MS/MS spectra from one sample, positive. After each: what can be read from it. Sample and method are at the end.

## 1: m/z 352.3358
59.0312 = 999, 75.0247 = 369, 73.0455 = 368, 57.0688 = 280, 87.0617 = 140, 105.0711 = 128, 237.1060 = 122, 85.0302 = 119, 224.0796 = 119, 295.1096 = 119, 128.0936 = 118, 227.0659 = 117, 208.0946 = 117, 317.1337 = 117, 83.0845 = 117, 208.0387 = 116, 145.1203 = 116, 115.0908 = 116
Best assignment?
By mass alone: 83.0845 C6H11+, 57.0688 C4H9+. No confident formula. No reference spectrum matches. RT 22.3 min.

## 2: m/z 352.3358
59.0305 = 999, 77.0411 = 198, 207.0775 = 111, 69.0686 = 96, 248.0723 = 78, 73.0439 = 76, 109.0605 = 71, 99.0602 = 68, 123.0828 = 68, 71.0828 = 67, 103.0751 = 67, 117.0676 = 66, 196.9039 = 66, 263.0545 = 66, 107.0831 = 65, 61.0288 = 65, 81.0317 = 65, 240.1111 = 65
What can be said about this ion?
By mass alone: 103.0751 C5H11O2+, 69.0686 C5H9+, 61.0288 C2H5O2+. No confident formula. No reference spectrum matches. RT 22.2 min.

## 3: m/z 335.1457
153.0526 = 999 [C8H9O3+ loss of C10H14O3], 137.0575 = 954 [C8H9O2+ loss of C10H14O4], 138.0628 = 551, 317.1345 = 526 [C18H21O5+ loss of H2O], 299.1236 = 524 [C18H19O4+ loss of 2 H2O], 109.0619 = 304, 183.0621 = 284, 125.0576 = 205 [C7H9O2+], 269.1117 = 201, 125.0935 = 198, 167.0656 = 196, 307.0959 = 193, 93.0689 = 193 [C7H9+], 124.0485 = 191, 141.9875 = 191, 143.0403 = 190, 114.0405 = 190, 158.0712 = 190 [C11H10O+•]
Best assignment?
C18H23O6+; most likely C18H22O6 as [M+H]+. No structure assigned. (p = 0.75). RT 22.5 min.

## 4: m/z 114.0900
114.0902 = 999 [C6H12NO+ precursor], 55.0174 = 732 [C3H3O+ loss of C3H9N], 72.9356 = 726, 55.0537 = 591 [C4H7+ loss of C2H5NO], 67.0528 = 451 [C5H7+ loss of CH5NO], 86.0946 = 439 [C5H12N+ loss of CO], 68.0573 = 264, 64.0299 = 264 [C5H4+•], 71.0481 = 243 [C4H7O+ loss of C2H5N], 68.0270 = 242, 55.9318 = 237, 86.0631 = 235, 70.9392 = 45, 55.0852 = 36, 72.9747 = 23
Which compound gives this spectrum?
C6H12NO+; most likely C6H11NO as [M+H]+. No structure assigned. (p = 0.86). RT 22.3 min.
Candidates for C6H11NO [M+H]+, with the chance of each: Caprolactam, OC1=NCCCCC1 (0.30) | 3-(2-methylpropyl)aziridin-2-one, CC(C)CC1NC1=O (0.07) | something else (0.63)

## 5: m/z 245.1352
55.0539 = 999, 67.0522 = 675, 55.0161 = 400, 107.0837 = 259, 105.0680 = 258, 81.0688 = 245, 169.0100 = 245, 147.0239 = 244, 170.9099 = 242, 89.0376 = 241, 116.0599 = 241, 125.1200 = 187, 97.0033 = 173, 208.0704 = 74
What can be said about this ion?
Ion formula probably C12H21O5+. This scan alone may not settle the call. Much of the strong signal is not assigned to this ion. RT 22.1 min.

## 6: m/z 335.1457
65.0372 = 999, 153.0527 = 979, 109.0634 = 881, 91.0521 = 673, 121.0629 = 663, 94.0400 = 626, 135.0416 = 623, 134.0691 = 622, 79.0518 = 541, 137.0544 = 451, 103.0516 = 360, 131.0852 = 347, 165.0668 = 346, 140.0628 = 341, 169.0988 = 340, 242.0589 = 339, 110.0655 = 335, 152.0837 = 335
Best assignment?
Ion formula probably C18H23O6+. Much of the strong signal is not assigned to this ion. RT 22.4 min.

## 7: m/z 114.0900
55.9323 = 999, 55.0533 = 546 [C4H7+ loss of C2H5NO], 53.0391 = 518 [C4H5+ loss of C2H7NO], 65.0371 = 518 [C5H5+ loss of CH7NO], 51.0215 = 500 [C4H3+ loss of C2H9NO], 73.0642 = 141 [C4H9O+ loss of C2H3N], 57.0428 = 96, 53.0686 = 49, 51.0520 = 35, 55.9662 = 32
Best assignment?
Ion formula probably C6H12NO+. This scan alone may not settle the call. (p = 0.86). RT 22.1 min.

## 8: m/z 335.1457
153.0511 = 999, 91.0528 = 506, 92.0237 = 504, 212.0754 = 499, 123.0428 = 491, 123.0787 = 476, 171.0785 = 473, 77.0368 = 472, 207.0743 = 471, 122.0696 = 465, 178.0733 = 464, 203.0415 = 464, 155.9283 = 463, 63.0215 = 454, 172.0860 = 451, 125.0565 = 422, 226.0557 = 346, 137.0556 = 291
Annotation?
Ion formula probably C18H23O6+. This scan alone may not settle the call. Much of the strong signal is not assigned to this ion. RT 22.5 min.

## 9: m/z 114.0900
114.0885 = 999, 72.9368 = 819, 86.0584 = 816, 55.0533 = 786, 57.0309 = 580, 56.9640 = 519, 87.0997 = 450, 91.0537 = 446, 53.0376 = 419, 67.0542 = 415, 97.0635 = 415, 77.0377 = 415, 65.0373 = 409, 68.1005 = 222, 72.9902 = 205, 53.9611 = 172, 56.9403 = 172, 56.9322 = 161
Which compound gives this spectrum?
Neutral losses: NH3 to 97.0635, C2H4 to 86.0584. By mass alone: 86.0584 C4H8NO+, 67.0542 C5H7+, 55.0533 C4H7+, 53.0376 C4H5+. No confident formula. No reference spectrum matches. RT 22.1 min.

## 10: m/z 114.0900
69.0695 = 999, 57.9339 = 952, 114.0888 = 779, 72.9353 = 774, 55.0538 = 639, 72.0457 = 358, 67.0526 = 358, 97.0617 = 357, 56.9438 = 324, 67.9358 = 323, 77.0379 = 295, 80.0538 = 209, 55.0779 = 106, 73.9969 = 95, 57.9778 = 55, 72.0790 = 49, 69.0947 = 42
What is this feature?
Neutral losses: CH3NO to 69.0695. By mass alone: 69.0695 C5H9+, 55.0538 C4H7+. No confident formula. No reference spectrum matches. RT 22.6 min.

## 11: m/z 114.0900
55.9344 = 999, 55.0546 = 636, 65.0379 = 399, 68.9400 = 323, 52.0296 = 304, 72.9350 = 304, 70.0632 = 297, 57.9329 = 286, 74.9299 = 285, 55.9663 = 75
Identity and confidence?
Ion formula probably C6H12NO+. Much of the strong signal is not assigned to this ion. RT 22.4 min.

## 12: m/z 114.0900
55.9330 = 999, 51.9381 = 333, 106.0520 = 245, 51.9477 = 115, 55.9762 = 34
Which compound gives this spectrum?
Likely inorganic or metal-containing ion. (p = 0.80). RT 22.5 min.

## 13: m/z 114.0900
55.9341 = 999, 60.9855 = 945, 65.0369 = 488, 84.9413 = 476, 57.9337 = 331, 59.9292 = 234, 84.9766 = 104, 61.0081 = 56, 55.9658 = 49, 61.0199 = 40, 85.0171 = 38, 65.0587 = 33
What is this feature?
Ion formula probably C6H12NO+. This scan alone may not settle the call. Much of the strong signal is not assigned to this ion. RT 22.2 min.

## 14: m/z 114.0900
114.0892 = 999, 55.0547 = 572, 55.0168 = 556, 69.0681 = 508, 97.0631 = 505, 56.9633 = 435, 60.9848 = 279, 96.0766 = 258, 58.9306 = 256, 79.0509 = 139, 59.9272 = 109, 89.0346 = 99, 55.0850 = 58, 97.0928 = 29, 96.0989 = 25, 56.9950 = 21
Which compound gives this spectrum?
Composition C6H12NO+; not identified further. RT 22.4 min.

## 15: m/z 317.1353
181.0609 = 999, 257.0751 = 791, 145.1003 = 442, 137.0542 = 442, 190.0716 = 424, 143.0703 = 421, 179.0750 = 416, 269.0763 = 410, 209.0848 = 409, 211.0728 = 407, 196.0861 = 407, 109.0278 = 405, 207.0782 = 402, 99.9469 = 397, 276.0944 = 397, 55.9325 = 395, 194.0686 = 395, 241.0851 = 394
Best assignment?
By mass alone: 145.1003 C11H13+, 109.0278 C6H5O2+. No confident formula. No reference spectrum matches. RT 22.0 min.

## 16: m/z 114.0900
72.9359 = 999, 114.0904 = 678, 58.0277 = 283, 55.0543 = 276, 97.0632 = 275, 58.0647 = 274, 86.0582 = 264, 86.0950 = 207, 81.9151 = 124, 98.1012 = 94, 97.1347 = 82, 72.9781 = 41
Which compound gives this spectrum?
C6H12NO+; most likely C6H11NO as [M+H]+. No structure assigned. RT 22.2 min.

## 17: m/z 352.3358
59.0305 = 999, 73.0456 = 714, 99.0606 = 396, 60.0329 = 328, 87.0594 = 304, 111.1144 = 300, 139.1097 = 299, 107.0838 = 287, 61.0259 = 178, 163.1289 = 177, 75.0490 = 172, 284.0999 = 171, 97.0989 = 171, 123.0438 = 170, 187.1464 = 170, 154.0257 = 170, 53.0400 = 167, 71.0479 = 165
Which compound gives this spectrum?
By mass alone: 123.0438 C7H7O2+. No confident formula. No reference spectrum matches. RT 22.2 min.

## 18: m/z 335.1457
153.0523 = 999 [C8H9O3+ loss of C10H14O3], 137.0570 = 678, 125.0587 = 302 [C7H9O2+], 299.1247 = 216 [C18H19O4+ loss of 2 H2O], 154.0533 = 215, 317.1351 = 171 [C18H21O5+ loss of H2O], 183.0632 = 153 [C9H11O4+ loss of C9H12O2], 109.0634 = 147 [C7H9O+], 165.0515 = 133, 167.0728 = 129, 134.0699 = 81, 103.0511 = 78, 300.1278 = 75, 107.0466 = 72, 166.0548 = 71, 121.0612 = 71, 284.1018 = 64, 267.0993 = 48 [C17H15O3+ loss of CH8O3]
Best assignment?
C18H23O6+; most likely C18H22O6 as [M+H]+. No structure assigned. (p = 0.75). RT 22.3 min.

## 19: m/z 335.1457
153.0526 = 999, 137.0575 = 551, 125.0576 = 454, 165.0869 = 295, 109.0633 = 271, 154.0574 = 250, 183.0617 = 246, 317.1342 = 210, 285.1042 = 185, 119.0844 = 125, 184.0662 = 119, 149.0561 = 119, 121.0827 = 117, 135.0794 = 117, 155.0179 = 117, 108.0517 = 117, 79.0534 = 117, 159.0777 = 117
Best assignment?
C18H23O6+; most likely C18H22O6 as [M+H]+. No structure assigned. Much of the strong signal is not assigned to this ion. RT 22.4 min.

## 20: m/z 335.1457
153.0524 = 999 [C8H9O3+ loss of C10H14O3], 91.0529 = 959 [C7H7+], 137.0584 = 834 [C8H9O2+ loss of C10H14O4], 125.0581 = 763 [C7H9O2+], 77.0373 = 715 [C6H5+], 79.0527 = 704 [C6H7+], 121.0628 = 654 [C8H9O+], 78.0432 = 321, 110.0365 = 307, 109.0630 = 276 [C7H9O+], 53.0374 = 266 [C4H5+], 165.0577 = 260, 120.0540 = 259, 122.0332 = 254, 122.0712 = 254 [C8H10O+•], 56.9640 = 252, 94.0387 = 206, 138.0274 = 181
Identity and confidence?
C18H23O6+; most likely C18H22O6 as [M+H]+. No structure assigned. (p = 0.77). RT 22.4 min.

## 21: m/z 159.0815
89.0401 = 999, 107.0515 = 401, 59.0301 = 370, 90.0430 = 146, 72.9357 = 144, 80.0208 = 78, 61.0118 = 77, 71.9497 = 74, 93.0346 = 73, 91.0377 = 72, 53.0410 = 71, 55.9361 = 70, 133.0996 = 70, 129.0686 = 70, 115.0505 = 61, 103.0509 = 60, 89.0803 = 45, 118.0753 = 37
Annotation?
No confident formula. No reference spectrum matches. RT 22.1 min.

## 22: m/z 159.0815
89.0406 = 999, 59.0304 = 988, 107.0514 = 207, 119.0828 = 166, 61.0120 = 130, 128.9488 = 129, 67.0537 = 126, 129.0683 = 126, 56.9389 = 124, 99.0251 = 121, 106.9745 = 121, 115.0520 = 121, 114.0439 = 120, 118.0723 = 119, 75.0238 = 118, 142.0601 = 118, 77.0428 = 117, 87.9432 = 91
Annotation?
By mass alone: 67.0537 C5H7+. No confident formula. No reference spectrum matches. RT 22.2 min.

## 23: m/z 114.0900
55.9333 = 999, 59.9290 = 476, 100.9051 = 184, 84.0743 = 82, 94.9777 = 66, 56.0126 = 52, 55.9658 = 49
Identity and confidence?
Composition C6H12NO+; not identified further. This scan alone may not settle the call. Much of the strong signal is not assigned to this ion. RT 22.3 min.

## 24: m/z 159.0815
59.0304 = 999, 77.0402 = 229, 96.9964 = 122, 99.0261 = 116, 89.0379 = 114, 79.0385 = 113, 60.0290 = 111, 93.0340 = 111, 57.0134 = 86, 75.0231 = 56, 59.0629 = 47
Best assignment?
By mass alone: 89.0379 C7H5+. No confident formula. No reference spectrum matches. RT 22.5 min.

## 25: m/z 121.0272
65.0381 = 999 [C5H5+ loss of C2O2], 77.0382 = 318 [C6H5+ loss of CO2], 79.0519 = 274, 80.0504 = 189, 55.0541 = 185, 81.0691 = 153, 55.9322 = 152, 51.9387 = 143, 121.0288 = 134 [C7H5O2+ precursor], 72.9356 = 133, 106.0614 = 99, 75.0217 = 94, 112.0379 = 92, 67.0522 = 90, 107.0711 = 90, 93.0307 = 84, 78.0395 = 69, 65.0722 = 57
What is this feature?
C7H5O2+; most likely C7H4O2 as [M+H]+. No structure assigned. (p = 0.79). RT 22.0 min.
Candidates for C7H4O2 [M+H]+, with the chance of each: 2-hydroxybicyclo[2.2.1]hepta-1,3,5-trien-7-one, O=C1C2=CC(O)=C1C=C2 (0.10) | 6-oxocyclohex-2-en-4-yne-1-carbaldehyde, O=CC1C=CC#CC1=O (0.03) | something else (0.87)

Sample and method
Species: Brachypodium distachyon
Acquired on: 6520 Quadrupole Time-of-Flight LC/MS
Run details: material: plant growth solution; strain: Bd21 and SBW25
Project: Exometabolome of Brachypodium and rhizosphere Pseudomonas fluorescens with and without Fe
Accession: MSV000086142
